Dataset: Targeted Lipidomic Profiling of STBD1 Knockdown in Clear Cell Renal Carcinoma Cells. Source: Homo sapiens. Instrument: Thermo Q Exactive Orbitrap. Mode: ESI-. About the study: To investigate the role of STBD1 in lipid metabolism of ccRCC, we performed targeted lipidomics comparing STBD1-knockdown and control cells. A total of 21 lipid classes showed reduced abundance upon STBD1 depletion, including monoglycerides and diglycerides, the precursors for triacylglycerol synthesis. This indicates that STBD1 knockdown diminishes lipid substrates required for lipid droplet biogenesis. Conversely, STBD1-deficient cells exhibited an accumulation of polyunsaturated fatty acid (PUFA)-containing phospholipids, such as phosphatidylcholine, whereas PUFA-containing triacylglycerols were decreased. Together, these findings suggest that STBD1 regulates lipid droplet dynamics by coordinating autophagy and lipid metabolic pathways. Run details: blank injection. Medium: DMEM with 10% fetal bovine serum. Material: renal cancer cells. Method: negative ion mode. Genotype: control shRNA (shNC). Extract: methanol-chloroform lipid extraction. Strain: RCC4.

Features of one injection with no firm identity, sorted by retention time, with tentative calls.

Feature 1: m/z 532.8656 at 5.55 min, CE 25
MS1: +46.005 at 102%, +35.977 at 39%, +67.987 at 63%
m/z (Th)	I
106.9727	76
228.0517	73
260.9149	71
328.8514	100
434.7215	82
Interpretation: Likely inorganic or metal-containing ion.

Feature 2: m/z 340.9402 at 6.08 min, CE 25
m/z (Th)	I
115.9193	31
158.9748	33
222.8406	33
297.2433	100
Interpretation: Likely inorganic or metal-containing ion. The spectrum may be mixed.

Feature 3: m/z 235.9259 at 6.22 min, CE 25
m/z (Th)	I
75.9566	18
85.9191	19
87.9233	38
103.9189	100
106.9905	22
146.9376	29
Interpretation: Likely inorganic or metal-containing ion.

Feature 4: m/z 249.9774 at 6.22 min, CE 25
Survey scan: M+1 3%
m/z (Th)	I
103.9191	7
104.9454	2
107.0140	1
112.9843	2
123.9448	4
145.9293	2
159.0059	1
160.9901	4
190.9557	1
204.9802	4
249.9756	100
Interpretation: Likely inorganic or metal-containing ion.

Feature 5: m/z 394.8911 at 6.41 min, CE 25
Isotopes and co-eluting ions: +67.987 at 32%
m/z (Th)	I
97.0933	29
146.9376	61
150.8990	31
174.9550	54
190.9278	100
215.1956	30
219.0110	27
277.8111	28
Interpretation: Probably not a sample metabolite as such: copper adduct ion, CuC6H3N3O12Na-.

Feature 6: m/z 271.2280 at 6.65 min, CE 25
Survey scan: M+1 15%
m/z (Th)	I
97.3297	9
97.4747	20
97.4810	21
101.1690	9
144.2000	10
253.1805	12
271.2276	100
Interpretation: Tentative composition C16H31O3-. This scan alone may not settle the call.

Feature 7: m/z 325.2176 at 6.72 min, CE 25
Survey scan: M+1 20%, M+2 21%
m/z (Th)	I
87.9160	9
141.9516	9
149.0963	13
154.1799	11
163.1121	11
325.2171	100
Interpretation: Tentative composition C22H29O2-.

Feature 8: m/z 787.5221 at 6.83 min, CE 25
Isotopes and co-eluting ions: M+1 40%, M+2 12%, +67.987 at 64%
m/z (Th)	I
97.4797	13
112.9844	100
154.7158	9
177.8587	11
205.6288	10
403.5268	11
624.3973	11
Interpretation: Tentative composition C39H77N2NaO10P-. This ion alone may not settle the call.

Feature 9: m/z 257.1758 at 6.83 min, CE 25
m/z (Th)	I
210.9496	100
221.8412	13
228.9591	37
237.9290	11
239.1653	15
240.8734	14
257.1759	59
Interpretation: Tentative composition C14H25O4-. Much of the strong signal is not assigned to this ion. The spectrum may be mixed.

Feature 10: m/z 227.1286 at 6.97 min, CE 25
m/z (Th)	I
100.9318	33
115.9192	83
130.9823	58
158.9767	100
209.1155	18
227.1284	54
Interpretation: Likely inorganic or metal-containing ion. The spectrum may be mixed.

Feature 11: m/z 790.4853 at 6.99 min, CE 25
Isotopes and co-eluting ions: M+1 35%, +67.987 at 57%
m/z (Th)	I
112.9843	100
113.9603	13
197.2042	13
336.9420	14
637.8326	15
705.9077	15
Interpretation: Tentative composition C38H74NNaO12P-. This ion alone may not settle the call.

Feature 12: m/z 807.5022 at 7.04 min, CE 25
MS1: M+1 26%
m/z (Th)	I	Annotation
152.9931	14
195.0172	16
201.9908	14
246.0268	15
253.2165	31	C16H29O2-
255.2326	33	C16H31O2-
332.9892	13
391.2218	20
807.5037	100	precursor
Interpretation: C41H76O13P-; most likely C41H77O13P as [M-H]-. No structure assigned.

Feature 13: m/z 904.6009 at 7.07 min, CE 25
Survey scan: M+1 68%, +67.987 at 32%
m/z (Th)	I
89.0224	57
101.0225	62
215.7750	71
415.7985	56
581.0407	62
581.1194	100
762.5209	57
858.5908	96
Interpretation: Tentative composition C47H86NO15-. Much of the strong signal is not assigned to this ion.

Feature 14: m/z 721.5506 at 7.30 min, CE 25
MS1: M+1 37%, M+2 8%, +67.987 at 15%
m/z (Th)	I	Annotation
97.4758	10
97.4817	5
168.0424	16	C4H11NO4P-
173.2658	3
211.4918	3
224.3740	3
303.5605	3
661.5289	100	C36H74N2O6P-
Interpretation: [M+HCOO]- of SM 32:0;O2, C37H77N2O6P.

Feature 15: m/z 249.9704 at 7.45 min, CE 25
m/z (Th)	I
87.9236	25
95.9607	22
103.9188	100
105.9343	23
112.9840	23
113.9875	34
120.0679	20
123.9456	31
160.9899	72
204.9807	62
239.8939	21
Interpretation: Likely inorganic or metal-containing ion. The spectrum may be mixed.

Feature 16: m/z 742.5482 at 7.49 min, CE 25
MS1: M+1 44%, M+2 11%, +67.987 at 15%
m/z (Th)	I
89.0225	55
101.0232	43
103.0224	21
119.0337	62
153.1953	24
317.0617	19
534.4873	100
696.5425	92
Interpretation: Ion formula C41H76NO10-; adduct and structure open.

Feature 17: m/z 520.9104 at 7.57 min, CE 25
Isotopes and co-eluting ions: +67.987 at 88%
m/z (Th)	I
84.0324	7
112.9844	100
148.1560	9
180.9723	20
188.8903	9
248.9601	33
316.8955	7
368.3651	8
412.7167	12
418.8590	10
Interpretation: Likely inorganic or metal-containing ion.

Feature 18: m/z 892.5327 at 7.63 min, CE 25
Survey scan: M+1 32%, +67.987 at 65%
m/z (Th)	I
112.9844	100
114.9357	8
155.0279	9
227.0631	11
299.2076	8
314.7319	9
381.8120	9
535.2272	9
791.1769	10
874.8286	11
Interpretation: Tentative composition C46H80NNaO12P-. This ion alone may not settle the call.

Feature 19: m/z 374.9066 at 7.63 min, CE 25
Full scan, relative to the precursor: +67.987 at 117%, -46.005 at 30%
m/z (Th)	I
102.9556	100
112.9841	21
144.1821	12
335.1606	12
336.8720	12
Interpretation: Likely inorganic or metal-containing ion.

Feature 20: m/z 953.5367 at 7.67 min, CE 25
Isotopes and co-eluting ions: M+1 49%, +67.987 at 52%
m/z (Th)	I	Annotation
236.0009	15
241.0119	25
243.1792	13
299.2134	14
305.2495	23
417.2441	24	C28H33O3-
521.9147	15
559.5258	14	C41H67-
576.4334	19
579.2959	21
581.0660	50
822.3444	16
885.5484	100
Interpretation: Tentatively the lipid PI 38:4 (C47H83O13P, [M-H+HCOONa]-). This ion alone may not settle the call.

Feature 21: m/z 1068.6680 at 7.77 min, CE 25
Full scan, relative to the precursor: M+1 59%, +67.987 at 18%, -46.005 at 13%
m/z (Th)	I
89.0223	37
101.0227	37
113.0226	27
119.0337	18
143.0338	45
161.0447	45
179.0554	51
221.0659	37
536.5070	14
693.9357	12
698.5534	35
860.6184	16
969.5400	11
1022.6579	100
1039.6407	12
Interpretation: Ion formula C53H98NO20-; adduct and structure open.

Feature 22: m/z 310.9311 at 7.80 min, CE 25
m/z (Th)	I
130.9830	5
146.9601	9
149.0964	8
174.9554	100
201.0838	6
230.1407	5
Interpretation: Likely inorganic or metal-containing ion. The spectrum may be mixed.

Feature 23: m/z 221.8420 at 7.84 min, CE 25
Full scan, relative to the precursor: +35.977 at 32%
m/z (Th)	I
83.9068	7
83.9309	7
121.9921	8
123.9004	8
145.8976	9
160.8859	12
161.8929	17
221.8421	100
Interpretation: Likely inorganic or metal-containing ion.

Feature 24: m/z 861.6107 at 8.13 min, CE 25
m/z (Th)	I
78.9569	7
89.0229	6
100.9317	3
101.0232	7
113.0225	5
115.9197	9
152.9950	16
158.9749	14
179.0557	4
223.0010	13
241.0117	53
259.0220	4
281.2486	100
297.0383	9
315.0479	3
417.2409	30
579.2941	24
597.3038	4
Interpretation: Tentative composition C46H86NO13-. The selected precursor is its M+1 isotope peak. The spectrum may be mixed.

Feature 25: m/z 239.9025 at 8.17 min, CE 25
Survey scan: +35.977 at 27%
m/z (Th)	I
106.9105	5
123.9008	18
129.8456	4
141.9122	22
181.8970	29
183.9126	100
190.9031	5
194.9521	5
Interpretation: Likely inorganic or metal-containing ion.
